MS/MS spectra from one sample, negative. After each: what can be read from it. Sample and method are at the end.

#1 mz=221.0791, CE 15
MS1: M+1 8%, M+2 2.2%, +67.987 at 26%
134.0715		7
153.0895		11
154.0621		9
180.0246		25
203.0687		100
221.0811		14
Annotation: C10H14NaO4-; most likely C10H16O4 as [M+Na-2H]-. No structure assigned. This ion alone may not settle the call. Estimated probability 0.75. Retention 317 s.
Peaks:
- 221.0811 = C10H14NaO4- (precursor)
- 203.0687 = C10H12NaO3- loss of H2O

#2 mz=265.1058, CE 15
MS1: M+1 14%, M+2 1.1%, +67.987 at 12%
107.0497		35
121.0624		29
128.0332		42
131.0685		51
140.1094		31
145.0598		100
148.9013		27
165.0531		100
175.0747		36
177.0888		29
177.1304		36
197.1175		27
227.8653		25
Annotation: Ion formula C12H18NaO5-; adduct and structure open. This ion alone may not settle the call. Much of the strong signal is not assigned to this ion. Retention 313 s.

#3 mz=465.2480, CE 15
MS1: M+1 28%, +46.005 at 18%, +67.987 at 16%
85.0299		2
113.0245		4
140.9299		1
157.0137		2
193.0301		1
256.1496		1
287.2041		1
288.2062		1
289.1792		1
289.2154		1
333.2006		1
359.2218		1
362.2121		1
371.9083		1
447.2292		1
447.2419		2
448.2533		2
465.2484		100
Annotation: C25H37O8-; most likely C25H38O8 as [M-H]-. No structure assigned. Estimated probability 0.78. Retention 442 s.
Peaks:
- 465.2484 = C25H37O8- (precursor)
- 447.2419 = C25H35O7- loss of H2O
- 359.2218 = C22H31O4- loss of C3H6O4
- 289.2154 = C19H29O2- loss of C6H8O6
- 289.1792 = C18H25O3- loss of C7H12O5
- 287.2041 = C19H27O2- loss of C6H10O6
- 157.0137 = C6H5O5-
- 113.0245 = C5H5O3-
- 85.0299 = C4H5O2-

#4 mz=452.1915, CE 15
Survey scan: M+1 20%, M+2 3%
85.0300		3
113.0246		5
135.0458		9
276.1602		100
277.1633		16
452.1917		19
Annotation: C22H30NO9-; most likely C22H31NO9 as [M-H]-. No structure assigned. Estimated probability 0.88. Retention 367 s.
Chance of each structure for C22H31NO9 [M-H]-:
- 7% O=C(O)C1OC(Oc2cc(CCCCC(=O)N3CCCCC3)ccc2O)C(O)C(O)C1O (in silico)
- 7% O=C(O)C1OC(Oc2ccc(CCCCC(=O)N3CCCCC3)cc2O)C(O)C(O)C1O (in silico)
- 86% other
Peaks:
- 452.1917 = C22H30NO9- (precursor)
- 276.1602 = C16H22NO3- loss of C6H8O6
- 135.0458 = C8H7O2-
- 113.0246 = C5H5O3-

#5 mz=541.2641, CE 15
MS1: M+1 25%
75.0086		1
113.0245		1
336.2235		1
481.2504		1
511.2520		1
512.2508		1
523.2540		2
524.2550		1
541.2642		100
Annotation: Ion formula probably C27H41O11-. A better scan would help confirm this. Estimated probability 0.76. Retention 364 s.
Peaks:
- 541.2642 = C27H41O11- (precursor)
- 523.2540 = C27H39O10- loss of H2O
- 511.2520 = C26H39O10- loss of CH2O
- 113.0245 = C5H5O3-
- 75.0086 = C2H3O3-

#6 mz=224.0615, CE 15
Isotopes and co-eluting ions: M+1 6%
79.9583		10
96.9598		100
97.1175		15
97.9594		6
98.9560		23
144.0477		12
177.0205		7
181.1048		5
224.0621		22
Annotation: Reads as multiply charged ion. This ion alone may not settle the call. Estimated probability 0.90. Retention 440 s.

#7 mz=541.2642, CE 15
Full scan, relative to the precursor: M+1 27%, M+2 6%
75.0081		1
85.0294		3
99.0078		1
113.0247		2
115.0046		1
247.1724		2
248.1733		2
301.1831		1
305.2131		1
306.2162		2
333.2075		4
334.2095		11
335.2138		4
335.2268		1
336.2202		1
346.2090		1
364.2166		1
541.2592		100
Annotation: Formula: undetermined. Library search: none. Retention 382 s.

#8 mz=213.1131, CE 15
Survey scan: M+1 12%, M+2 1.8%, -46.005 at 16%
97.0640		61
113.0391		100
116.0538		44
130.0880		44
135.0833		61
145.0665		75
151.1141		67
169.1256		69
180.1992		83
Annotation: Ion formula probably C11H17O4-. Retention 391 s.

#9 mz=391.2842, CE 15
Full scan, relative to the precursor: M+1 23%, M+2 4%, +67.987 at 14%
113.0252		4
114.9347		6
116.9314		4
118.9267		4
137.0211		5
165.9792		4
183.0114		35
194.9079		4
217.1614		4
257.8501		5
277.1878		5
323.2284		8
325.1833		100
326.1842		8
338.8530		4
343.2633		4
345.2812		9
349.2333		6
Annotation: Ion formula probably C24H39O4-. Much of the strong signal is not assigned to this ion. Retention 468 s.

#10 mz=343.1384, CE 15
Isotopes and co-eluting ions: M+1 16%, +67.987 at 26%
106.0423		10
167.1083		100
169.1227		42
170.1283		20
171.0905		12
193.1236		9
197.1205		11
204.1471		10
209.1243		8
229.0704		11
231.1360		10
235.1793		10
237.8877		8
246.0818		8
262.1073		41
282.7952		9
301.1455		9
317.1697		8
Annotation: Ion formula probably C16H23O8-. A better scan would help confirm this. Estimated probability 0.78. Retention 411 s.
Peaks:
- 229.0704 = C10H13O6- loss of C6H10O2
- 193.1236 = C12H17O2- loss of C4H6O6
- 169.1227 = C10H17O2- loss of C6H6O6
- 167.1083 = C10H15O2- loss of C6H8O6

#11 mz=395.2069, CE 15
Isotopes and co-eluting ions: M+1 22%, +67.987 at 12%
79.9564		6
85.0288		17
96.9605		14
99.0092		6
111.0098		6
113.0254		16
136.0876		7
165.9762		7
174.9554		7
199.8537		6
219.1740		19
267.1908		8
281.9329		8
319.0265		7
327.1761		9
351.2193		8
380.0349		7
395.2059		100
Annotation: Ion formula probably C21H31O7-. Retention 456 s.

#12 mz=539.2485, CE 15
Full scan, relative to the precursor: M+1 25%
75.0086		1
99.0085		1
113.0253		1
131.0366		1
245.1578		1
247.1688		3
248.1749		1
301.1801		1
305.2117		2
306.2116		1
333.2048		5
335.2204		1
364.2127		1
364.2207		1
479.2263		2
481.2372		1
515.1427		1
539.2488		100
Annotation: Ion formula probably C27H39O11-. This ion alone may not settle the call. Estimated probability 0.68. Retention 385 s.
Peaks:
- 539.2488 = C27H39O11- (precursor)
- 479.2263 = C25H35O9- loss of C2H4O2
- 335.2204 = C20H31O4-
- 333.2048 = C20H29O4-
- 305.2117 = C19H29O3-
- 301.1801 = C19H25O3-
- 247.1688 = C16H23O2-
- 113.0253 = C5H5O3-
- 99.0085 = C4H3O3-
- 75.0086 = C2H3O3-

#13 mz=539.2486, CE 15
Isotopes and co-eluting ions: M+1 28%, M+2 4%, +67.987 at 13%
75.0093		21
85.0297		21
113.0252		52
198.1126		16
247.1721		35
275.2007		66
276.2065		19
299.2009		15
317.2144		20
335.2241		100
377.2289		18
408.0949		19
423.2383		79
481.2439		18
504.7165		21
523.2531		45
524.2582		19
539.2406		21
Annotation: Ion formula probably C27H39O11-. Estimated probability 0.57. Retention 354 s.
Peaks:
- 481.2439 = C25H37O9- loss of C2H2O2
- 423.2383 = C23H35O7- loss of C4H4O4
- 335.2241 = C20H31O4-
- 317.2144 = C20H29O3-
- 299.2009 = C20H27O2-
- 275.2007 = C18H27O2-
- 247.1721 = C16H23O2-
- 113.0252 = C5H5O3-
- 85.0297 = C4H5O2-
- 75.0093 = C2H3O3-

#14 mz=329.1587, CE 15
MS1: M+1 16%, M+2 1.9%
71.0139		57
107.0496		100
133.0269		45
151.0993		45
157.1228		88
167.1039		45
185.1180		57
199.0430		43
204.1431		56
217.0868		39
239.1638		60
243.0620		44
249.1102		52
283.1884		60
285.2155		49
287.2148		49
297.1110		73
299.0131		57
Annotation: Ion formula probably C16H25O7-. A better scan would help confirm this. Much of the strong signal is not assigned to this ion. Retention 407 s.

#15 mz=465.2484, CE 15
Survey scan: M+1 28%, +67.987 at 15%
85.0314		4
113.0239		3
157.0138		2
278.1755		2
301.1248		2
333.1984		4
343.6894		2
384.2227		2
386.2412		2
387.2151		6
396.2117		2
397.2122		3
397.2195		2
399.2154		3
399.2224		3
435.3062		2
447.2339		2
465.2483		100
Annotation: Ion formula probably C25H37O8-. Retention 451 s.

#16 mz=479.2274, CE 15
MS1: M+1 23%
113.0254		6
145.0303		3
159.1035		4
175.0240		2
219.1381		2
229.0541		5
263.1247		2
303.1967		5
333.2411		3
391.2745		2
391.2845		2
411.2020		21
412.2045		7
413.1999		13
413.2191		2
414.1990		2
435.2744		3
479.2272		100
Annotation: Ion formula probably C25H35O9-. A better scan would help confirm this. Estimated probability 0.71. Retention 397 s.
Peaks:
- 479.2272 = C25H35O9- (precursor)
- 413.2191 = C21H33O8- loss of C4H2O
- 413.1999 = C24H29O6- loss of CH6O3
- 411.2020 = C21H31O8- loss of C4H4O
- 333.2411 = C21H33O3- loss of C4H2O6
- 303.1967 = C19H27O3- loss of C6H8O6
- 219.1381 = C14H19O2-
- 175.0240 = C6H7O6-
- 159.1035 = C8H15O3-
- 145.0303 = C9H5O2-
- 113.0254 = C5H5O3-

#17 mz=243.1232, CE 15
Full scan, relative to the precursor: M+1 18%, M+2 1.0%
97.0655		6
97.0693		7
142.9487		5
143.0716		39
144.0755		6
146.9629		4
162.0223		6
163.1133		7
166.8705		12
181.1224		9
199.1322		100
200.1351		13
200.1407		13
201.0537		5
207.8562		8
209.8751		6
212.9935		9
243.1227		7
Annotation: Ion formula probably C12H19O5-. Retention 317 s.

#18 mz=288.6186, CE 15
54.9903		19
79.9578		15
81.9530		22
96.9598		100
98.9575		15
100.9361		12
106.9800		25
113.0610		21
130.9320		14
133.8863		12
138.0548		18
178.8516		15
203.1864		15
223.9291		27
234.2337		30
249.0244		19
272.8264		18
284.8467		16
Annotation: Reads as multiply charged ion. This ion alone may not settle the call. Estimated probability 0.90. Retention 470 s.

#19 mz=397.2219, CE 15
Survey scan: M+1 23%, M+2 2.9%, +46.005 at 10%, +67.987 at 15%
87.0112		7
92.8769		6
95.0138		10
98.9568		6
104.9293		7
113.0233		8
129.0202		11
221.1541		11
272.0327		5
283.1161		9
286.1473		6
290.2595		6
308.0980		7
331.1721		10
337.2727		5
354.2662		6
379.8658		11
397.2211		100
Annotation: Ion formula probably C21H33O7-. Retention 462 s.

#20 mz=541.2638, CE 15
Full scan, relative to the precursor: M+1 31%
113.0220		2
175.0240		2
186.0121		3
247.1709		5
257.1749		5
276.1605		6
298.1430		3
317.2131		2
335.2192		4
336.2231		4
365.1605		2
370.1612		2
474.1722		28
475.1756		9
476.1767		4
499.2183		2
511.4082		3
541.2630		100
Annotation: Ion formula probably C27H41O11-. A better scan would help confirm this. Retention 358 s.

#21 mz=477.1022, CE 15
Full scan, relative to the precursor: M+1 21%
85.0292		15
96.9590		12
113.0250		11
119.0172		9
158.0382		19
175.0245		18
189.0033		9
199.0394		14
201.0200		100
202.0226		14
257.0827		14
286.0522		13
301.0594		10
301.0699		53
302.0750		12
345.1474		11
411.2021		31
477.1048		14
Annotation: Ion formula probably C22H21O12-. Estimated probability 0.81. Retention 320 s.
Chance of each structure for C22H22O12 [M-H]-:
- 13% Hesperetin 7-O-glucuronide, COc1ccc(C2CC(=O)c3c(O)cc(OC4OC(C(=O)O)C(O)C(O)C4O)cc3O2)cc1O
- 6% COc1c(OC2OC(C(=O)O)C(O)C(O)C2O)cc(O)c2c1OC(c1ccc(O)cc1)CC2=O
- 4% COc1c(OC2OC(C(=O)O)C(O)C(O)C2O)cc(O)c2c1OC(c1ccccc1O)CC2=O
- 77% other
Peaks:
- 477.1048 = C22H21O12- (precursor)
- 301.0699 = C16H13O6- loss of C6H8O6
- 301.0594 = C12H13O9- loss of C10H8O3
- 257.0827 = C15H13O4-
- 199.0394 = C12H7O3-
- 189.0033 = C6H5O7-
- 175.0245 = C6H7O6-
- 113.0250 = C5H5O3-
- 85.0292 = C4H5O2-

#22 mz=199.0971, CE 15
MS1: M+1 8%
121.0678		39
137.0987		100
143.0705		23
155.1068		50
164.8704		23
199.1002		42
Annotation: C10H15O4-; most likely C10H16O4 as [M-H]-. No structure assigned. Estimated probability 0.80. Retention 316 s.
Peaks:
- 199.1002 = C10H15O4- (precursor)
- 155.1068 = C9H15O2- loss of CO2
- 143.0705 = C7H11O3- loss of C3H4O
- 137.0987 = C9H13O- loss of CH2O3

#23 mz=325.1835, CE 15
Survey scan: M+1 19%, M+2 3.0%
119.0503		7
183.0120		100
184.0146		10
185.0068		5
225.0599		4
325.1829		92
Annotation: C18H29O3S-; most likely C18H30O3S as [M-H]-. No structure assigned. Class: Benzene and substituted derivatives. A better scan would help confirm this. Estimated probability 0.93. Retention 474 s.
Chance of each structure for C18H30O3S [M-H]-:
- 16% 4-dodecan-3-ylbenzenesulfonic acid, CCCCCCCCCC(CC)c1ccc(S(=O)(=O)O)cc1
- 11% 4-dodecan-6-ylbenzenesulfonic acid, CCCCCCC(CCCCC)c1ccc(S(=O)(=O)O)cc1
- 6% 4-dodecan-2-ylbenzenesulfonic acid, CCCCCCCCCCC(C)c1ccc(S(=O)(=O)O)cc1
- 5% Dodecylbenzenesulfonic acid, CCCCCCCCCCCCc1ccc(S(=O)(=O)O)cc1
- 62% other
Peaks:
- 325.1829 = C18H29O3S- (precursor)
- 225.0599 = C11H13O3S- loss of C7H16
- 183.0120 = C8H7O3S- loss of C10H22
- 119.0503 = C8H7O-

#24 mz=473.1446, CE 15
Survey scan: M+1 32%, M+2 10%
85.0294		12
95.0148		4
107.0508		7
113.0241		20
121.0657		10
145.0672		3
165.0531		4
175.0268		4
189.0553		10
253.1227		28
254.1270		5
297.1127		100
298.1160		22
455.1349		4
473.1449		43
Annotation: C24H25O10-; most likely C24H26O10 as [M-H]-. No structure assigned. Estimated probability 0.79. Retention 334 s.
Chance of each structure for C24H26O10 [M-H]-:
- 34% Enterolactone 3''-glucuronide, O=C1OCC(Cc2cccc(OC3OC(C(=O)O)C(O)C(O)C3O)c2)C1Cc1cccc(O)c1
- 19% Enterolactone 3'-glucuronide, O=C1OCC(Cc2cccc(O)c2)C1Cc1cccc(OC2OC(C(=O)O)C(O)C(O)C2O)c1
- 47% other
Peaks:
- 473.1449 = C24H25O10- (precursor)
- 455.1349 = C24H23O9- loss of H2O
- 297.1127 = C18H17O4- loss of C6H8O6
- 253.1227 = C17H17O2-
- 189.0553 = C11H9O3-
- 121.0657 = C8H9O-
- 113.0241 = C5H5O3-
- 107.0508 = C7H7O-
- 85.0294 = C4H5O2-

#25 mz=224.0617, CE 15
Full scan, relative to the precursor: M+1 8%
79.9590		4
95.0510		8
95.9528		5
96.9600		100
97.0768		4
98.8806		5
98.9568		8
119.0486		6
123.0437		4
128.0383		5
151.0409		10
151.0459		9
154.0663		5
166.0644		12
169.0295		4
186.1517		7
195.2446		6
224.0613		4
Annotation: C7H14NO5S-; most likely C7H15NO5S as [M-H]-. No structure assigned. A better scan would help confirm this. Estimated probability 0.75. Retention 446 s.
Peaks:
- 224.0613 = C7H14NO5S- (precursor)
- 96.9600 = HO4S- loss of C7H13NO
- 95.0510 = C6H7O- loss of CH7NO4S

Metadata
Instrument: Waters SYNAPT G2-S
